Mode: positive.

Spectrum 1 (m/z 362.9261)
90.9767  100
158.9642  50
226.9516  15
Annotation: Probably not a sample metabolite as such: salt cluster ion, C5H5O10Na6+. RT = 16 s

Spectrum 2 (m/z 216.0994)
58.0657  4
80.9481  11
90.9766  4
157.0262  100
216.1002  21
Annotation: Losses from the precursor: C3H9N to 157.0262. Ion C11H15NNaO2+, likely [M+Na]+ of C11H15NO2; structure open. Another ion of the same compound would help confirm this. RT = 16 s

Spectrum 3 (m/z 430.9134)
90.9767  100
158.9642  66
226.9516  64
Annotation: Probably not a sample metabolite as such: salt cluster ion, C6H6O12Na7+. RT = 16 s

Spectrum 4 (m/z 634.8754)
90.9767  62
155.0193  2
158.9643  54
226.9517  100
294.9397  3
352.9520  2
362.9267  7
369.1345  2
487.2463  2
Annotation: Reads as inorganic or metal-containing ion. RT = 16 s

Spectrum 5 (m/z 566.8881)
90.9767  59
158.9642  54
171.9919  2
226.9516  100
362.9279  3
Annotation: Reads as inorganic or metal-containing ion. RT = 17 s

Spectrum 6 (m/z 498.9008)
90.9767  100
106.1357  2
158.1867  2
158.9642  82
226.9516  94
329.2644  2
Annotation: Probably not a sample metabolite as such: salt cluster ion, C7H3O10F6Na6+. RT = 17 s

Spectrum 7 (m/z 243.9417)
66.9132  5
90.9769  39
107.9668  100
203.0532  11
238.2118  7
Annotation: Reads as inorganic or metal-containing ion. RT = 17 s

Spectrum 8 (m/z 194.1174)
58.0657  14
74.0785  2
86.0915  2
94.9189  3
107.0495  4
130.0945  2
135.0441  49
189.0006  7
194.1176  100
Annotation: Losses from the precursor: C3H9N to 135.0441. Fragments: 135.0441 C8H7O2+, 107.0495 C7H7O+, 58.0657 C3H8N+. Ion C11H16NO2+, likely [M]+ of C11H16NO2; structure open. RT = 23 s.
Possible structures for C11H16NO2 [M]+ (probability): 51% (4-carboxyphenyl)methyl-trimethylazanium, C[N+](C)(C)Cc1ccc(C(=O)O)cc1; 6% (3-carboxyphenyl)methyl-trimethylazanium, C[N+](C)(C)Cc1cccc(C(=O)O)c1; 43% other

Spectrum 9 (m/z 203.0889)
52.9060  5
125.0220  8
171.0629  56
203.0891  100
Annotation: Losses from the precursor: CH4O to 171.0629. Best ion formula, uncertain: C7H16NaO5+. This scan alone may not settle the call. RT = 24 s

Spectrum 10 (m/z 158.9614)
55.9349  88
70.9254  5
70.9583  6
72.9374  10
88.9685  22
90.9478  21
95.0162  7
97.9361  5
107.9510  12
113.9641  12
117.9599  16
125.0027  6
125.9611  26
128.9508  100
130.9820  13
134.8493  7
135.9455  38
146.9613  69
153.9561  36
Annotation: Reads as inorganic or metal-containing ion. RT = 31 s

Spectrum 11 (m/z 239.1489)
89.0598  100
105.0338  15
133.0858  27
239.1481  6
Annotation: Fragments: 133.0858 C6H13O3+, 105.0338 C7H5O+, 89.0598 C4H9O2+. Likely pentaethylene glycol, OCCOCCOCCOCCOCCO (C10H22O6, [M+H]+). Class: Organooxygen compounds. RT = 36 s.
Possible structures for C10H22O6 [M+H]+ (probability): 86% pentaethylene glycol, OCCOCCOCCOCCOCCO; 14% other

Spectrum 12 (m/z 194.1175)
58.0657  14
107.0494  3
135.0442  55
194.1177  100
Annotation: Losses from the precursor: C3H9N to 135.0442. Peaks explained: 135.0442 C8H7O2+, 107.0494 C7H7O+, 58.0657 C3H8N+. Ion C11H16NO2+, likely [M]+ of C11H16NO2; structure open. RT = 53 s.
Possible structures for C11H16NO2 [M]+ (probability): 52% (4-carboxyphenyl)methyl-trimethylazanium, C[N+](C)(C)Cc1ccc(C(=O)O)cc1; 6% (3-carboxyphenyl)methyl-trimethylazanium, C[N+](C)(C)Cc1cccc(C(=O)O)c1; 42% other

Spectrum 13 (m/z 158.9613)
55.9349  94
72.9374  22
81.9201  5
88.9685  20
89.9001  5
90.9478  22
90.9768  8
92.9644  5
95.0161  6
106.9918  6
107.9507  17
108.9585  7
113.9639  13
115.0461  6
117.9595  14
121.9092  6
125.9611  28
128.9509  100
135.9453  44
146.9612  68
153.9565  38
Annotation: Reads as inorganic or metal-containing ion. RT = 63 s

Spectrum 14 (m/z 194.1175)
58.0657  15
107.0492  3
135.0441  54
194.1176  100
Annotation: Losses from the precursor: C3H9N to 135.0441. Assigned ions: 135.0441 C8H7O2+, 107.0492 C7H7O+, 58.0657 C3H8N+. Ion C11H16NO2+, likely [M]+ of C11H16NO2; structure open. RT = 84 s.
Possible structures for C11H16NO2 [M]+ (probability): 52% (4-carboxyphenyl)methyl-trimethylazanium, C[N+](C)(C)Cc1ccc(C(=O)O)cc1; 6% (3-carboxyphenyl)methyl-trimethylazanium, C[N+](C)(C)Cc1cccc(C(=O)O)c1; 42% other

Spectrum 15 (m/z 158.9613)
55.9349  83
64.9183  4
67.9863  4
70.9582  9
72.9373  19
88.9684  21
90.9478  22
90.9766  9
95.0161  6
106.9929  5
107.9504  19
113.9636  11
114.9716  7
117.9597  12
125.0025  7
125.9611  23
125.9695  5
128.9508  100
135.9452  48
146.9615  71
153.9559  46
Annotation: Reads as inorganic or metal-containing ion. RT = 104 s

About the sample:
Instrument: Q Exactive
Run type: blank
Dataset: Bacteriophage
Repository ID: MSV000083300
